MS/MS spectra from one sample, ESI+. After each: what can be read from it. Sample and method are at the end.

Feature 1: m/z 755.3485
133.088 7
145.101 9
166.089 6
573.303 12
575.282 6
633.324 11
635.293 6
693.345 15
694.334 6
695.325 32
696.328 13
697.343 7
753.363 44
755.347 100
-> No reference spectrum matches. Formula: undetermined. Losses from the precursor: C2H4O2 to 695.325, C6H12O6 to 575.282. Fragments with one fitting formula: 145.101 C11H13+. Retention 5.8 min.

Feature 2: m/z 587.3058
95.086 10 C7H11+
119.085 11 C9H11+
129.068 10
133.090 10
145.103 13
161.133 10 C12H17+
177.114 10
199.168 16
227.180 100 C17H23+
228.181 26
287.202 22
347.221 11 C21H31O4+
407.241 12 C23H35O6+
585.321 11
-> Best ion formula, uncertain: C29H47O12+. This scan alone may not settle the call. Retention 5.8 min.

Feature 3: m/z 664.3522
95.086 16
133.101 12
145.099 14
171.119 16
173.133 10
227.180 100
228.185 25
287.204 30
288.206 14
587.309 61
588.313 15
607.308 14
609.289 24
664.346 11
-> Best ion formula, uncertain: C31H54NO14+. Another ion of the same compound would help confirm this. Retention 5.8 min.

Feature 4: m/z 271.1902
81.070 28 C6H9+
85.104 5
95.058 5
95.087 78
96.089 8
109.102 15
110.105 10
132.963 3
151.148 100 C11H19+
152.151 5
153.124 5
211.167 12
254.181 5
254.252 5
-> Best ion formula, uncertain: C15H27O4+. This scan alone may not settle the call. Retention 5.9 min.

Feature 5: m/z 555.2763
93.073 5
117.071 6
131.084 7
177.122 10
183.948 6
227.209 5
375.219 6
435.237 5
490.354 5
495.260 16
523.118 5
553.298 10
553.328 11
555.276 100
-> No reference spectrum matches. Formula: undetermined. Retention 5.9 min.

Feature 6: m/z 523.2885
95.084 11 C7H11+
121.102 11
133.101 10
149.131 11
203.180 38 C15H23+
323.217 18 C17H32NaO4+
345.204 35 C19H30NaO4+
403.245 17
405.222 26 C21H34NaO6+
443.265 13 C23H39O8+ loss of C3H5NaO
463.268 23
465.243 22 C23H38NaO8+ loss of C3H6O
521.269 16
523.287 100 C26H44NaO9+ precursor
-> Likely formula C26H44O9 ([M+Na]+, ion C26H44NaO9+). Retention 5.9 min.

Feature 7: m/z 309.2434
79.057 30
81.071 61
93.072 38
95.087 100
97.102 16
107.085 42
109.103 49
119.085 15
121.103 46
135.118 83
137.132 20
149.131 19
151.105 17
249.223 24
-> The ion is C19H33O3+. This scan alone may not settle the call. Retention 5.9 min.

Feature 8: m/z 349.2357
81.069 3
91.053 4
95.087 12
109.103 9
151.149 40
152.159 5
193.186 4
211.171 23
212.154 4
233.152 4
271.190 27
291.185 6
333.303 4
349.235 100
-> Best ion formula, uncertain: C21H33O4+. This scan alone may not settle the call. Retention 5.9 min.

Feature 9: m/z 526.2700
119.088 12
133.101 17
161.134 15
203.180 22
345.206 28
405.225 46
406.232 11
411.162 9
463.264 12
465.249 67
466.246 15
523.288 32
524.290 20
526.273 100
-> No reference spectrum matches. Formula: undetermined. Losses from the precursor: C2H4O2 to 466.246. Retention 5.9 min.

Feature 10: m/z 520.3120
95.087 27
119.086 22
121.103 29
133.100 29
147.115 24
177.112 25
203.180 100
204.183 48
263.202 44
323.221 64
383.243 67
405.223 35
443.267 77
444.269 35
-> Best ion formula, uncertain: C25H46NO10+. This scan alone may not settle the call. Retention 5.9 min.

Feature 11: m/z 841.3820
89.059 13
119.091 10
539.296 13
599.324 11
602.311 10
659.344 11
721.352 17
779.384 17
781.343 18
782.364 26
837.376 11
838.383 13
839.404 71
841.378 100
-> Best ion formula, uncertain: C39H62NaO18+. Another ion of the same compound would help confirm this. Retention 5.9 min.

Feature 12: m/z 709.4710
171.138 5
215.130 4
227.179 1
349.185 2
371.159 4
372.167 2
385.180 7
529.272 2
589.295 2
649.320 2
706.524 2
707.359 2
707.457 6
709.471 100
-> Best ion formula, uncertain: C34H70NaO13+. Another ion of the same compound would help confirm this. Retention 5.9 min.

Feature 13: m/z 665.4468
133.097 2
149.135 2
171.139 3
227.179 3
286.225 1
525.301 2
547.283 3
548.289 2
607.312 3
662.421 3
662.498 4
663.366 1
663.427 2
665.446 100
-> Best ion formula, uncertain: C32H66NaO12+. Another ion of the same compound would help confirm this. Retention 5.9 min.

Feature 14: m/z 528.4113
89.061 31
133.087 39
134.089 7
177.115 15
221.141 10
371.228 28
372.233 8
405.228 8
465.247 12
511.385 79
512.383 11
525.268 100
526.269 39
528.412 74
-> Best ion formula, uncertain: C26H58NO9+. This scan alone may not settle the call. Retention 6.0 min.

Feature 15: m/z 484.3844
85.100 12 C6H13+
89.060 49 C4H9O2+
117.091 7 C6H13O2+
133.087 44
141.167 9
177.113 12
239.158 6
273.244 13
327.198 23
467.315 6
467.359 100 C24H51O8+ loss of NH3
468.359 22
469.369 9
484.385 55 C24H54NO8+ precursor
-> Best ion formula, uncertain: C24H54NO8+. This scan alone may not settle the call. Retention 6.0 min.
Candidates for C24H50O8 [M+NH4]+, with the chance of each: 0.30 CCCCCCCCCCOCCOCCOCCOCCOCCOCCOCCO; 0.03 CCCCCCC(CCC)OCCOCCOCCOCCOCCOCCOCCO; 0.67 not listed

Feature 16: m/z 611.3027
173.130 2
229.195 4 C17H25+
371.222 2
431.239 8 C23H36NaO6+
432.254 2
489.283 3
491.260 10
492.260 3
549.305 4 C28H46NaO9+ loss of CH2O3
551.280 11 C27H44NaO10+ loss of C2H4O2
552.285 5
608.306 2
609.323 30
611.305 100 C29H48NaO12+ precursor
-> Likely formula C29H48O12 ([M+Na]+, ion C29H48NaO12+). This scan alone may not settle the call. Retention 6.0 min.

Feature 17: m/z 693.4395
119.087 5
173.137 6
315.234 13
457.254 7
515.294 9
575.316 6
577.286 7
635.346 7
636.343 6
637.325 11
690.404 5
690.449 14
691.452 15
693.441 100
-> Best ion formula, uncertain: C30H65N2O15+. Another ion of the same compound would help confirm this. Retention 6.0 min.

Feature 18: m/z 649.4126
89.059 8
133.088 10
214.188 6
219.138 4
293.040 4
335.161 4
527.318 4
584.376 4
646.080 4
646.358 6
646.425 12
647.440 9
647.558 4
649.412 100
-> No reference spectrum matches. Formula: undetermined. Fragments with one fitting formula: 89.059 C4H9O2+. Retention 6.0 min.

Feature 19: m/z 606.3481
229.196 57 C17H25+
230.201 16
289.214 31
290.219 19
409.258 22 C23H37O6+
431.242 26
469.280 48 C25H41O8+
470.293 19 C21H44NO10+
489.286 26
491.250 18
529.300 100 C27H45O10+ loss of C2H7NO2
551.290 22 C25H45NO12+•
603.409 83
604.417 24
-> Best ion formula, uncertain: C29H52NO12+. This scan alone may not settle the call. Retention 6.0 min.

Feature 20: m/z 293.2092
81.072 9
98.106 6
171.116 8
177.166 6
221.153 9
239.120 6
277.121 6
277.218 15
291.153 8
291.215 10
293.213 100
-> Best ion formula, uncertain: C18H29O3+. This scan alone may not settle the call. Retention 6.1 min.

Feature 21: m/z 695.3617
101.060 11 C5H9O2+
177.112 8 C8H17O4+
255.210 12 C19H27+
455.282 21 C21H43O10+
515.293 12
517.283 13 C22H45O13+
575.314 16
577.302 15 C31H45O10+
635.349 20
636.347 13
637.315 27 C31H50NaO12+ loss of C3H6O
638.323 9 C31H51NaO12+•
693.422 14
695.364 100 C34H56NaO13+ precursor
-> Best ion formula, uncertain: C34H56NaO13+. This scan alone may not settle the call. Retention 6.1 min.

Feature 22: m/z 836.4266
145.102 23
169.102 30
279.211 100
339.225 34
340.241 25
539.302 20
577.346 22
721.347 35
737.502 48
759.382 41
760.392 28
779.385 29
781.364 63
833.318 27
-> Best ion formula, uncertain: C39H66NO18+. This scan alone may not settle the call. Retention 6.1 min.

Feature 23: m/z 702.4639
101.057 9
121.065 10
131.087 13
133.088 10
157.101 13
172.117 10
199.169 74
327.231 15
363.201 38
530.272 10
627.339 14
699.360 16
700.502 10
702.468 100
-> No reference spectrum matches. Formula: undetermined. Fragments with one fitting formula: 157.101 C12H13+, 121.065 C8H9O+. Retention 6.1 min.

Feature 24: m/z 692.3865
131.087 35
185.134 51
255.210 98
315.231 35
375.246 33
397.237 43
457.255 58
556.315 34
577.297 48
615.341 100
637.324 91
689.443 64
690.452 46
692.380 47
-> Best ion formula, uncertain: C33H58NO14+. This scan alone may not settle the call. Retention 6.1 min.

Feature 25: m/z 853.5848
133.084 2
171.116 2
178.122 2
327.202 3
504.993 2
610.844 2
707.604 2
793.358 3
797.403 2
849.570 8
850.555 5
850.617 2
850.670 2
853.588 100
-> Best ion formula, uncertain: C42H86NaO15+. Another ion of the same compound would help confirm this. Retention 6.1 min.

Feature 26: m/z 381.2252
86.097 3
91.056 2
97.067 2
119.075 3
163.115 3
171.016 5
233.235 4
261.182 6 C15H26NaO2+
321.201 26 C17H30NaO4+ loss of C2H4O2
322.203 3
339.150 3
341.215 7
379.221 4
381.225 100 C19H34NaO6+ precursor
-> Best ion formula, uncertain: C19H34NaO6+. This scan alone may not settle the call. Retention 6.1 min.

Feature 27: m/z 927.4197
133.086 7
147.118 6
305.227 13 C23H29+
306.232 6
366.253 5
567.292 9 C31H44NaO8+
688.347 6
747.356 5 C37H56NaO14+
807.381 8 C41H59O16+
865.421 8 C42H66NaO17+ loss of CH2O3
867.401 24
925.446 18
925.554 6
927.421 100 C43H68NaO20+ precursor
-> Best ion formula, uncertain: C43H68NaO20+. This scan alone may not settle the call. Retention 6.2 min.

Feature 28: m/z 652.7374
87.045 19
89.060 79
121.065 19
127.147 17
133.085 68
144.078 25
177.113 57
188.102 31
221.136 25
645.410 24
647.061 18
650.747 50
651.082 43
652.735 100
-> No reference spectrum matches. Formula: undetermined. Fragments with one fitting formula: 127.147 C9H19+, 89.060 C4H9O2+. Retention 6.2 min.

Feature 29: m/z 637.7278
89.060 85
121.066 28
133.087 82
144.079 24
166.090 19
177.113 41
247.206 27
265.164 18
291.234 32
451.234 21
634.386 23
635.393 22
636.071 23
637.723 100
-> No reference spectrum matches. Formula: undetermined. Fragments with one fitting formula: 89.060 C4H9O2+. Retention 6.2 min.

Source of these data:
Organism: Homo sapiens
Acquired on: maXis impact HD
Sample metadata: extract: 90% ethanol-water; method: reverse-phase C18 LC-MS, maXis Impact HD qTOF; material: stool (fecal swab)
Project: American Gut Phase 1 - Metabolomics
MassIVE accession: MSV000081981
